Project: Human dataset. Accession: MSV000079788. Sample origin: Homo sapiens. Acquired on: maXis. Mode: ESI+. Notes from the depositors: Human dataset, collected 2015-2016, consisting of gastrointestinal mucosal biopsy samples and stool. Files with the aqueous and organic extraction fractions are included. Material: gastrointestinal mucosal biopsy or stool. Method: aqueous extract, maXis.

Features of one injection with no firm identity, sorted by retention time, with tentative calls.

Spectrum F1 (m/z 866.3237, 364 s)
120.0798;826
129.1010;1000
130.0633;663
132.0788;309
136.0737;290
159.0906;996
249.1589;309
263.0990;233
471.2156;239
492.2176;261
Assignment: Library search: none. Formula: undetermined. Low-mass fragments fit 159.0906 C10H11N2+. Possible markers: 159.0906 (tryptophan immonium).

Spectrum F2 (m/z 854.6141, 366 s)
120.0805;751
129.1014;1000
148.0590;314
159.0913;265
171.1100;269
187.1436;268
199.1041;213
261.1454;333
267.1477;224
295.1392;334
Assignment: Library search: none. Formula: undetermined. Low-mass fragments fit 120.0805 C8H10N+. Possible markers: 120.0805 (phenylalanine immonium).

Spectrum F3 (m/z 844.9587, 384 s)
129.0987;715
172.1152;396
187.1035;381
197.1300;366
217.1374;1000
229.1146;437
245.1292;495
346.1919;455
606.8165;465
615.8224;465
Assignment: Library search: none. Formula: undetermined.

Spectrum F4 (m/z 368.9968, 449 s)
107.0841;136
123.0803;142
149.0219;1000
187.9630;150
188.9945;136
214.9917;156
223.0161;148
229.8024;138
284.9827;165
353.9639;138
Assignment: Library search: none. Ranked ion formulas (unconfirmed): C14H11Cl2N4O2S+ (64% of fragment height).

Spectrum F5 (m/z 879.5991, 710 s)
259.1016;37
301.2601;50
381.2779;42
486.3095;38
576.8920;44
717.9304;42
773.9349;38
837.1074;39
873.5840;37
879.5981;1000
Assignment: Best ion formula, uncertain: C48H89NaO10P+. This ion alone may not settle the call.
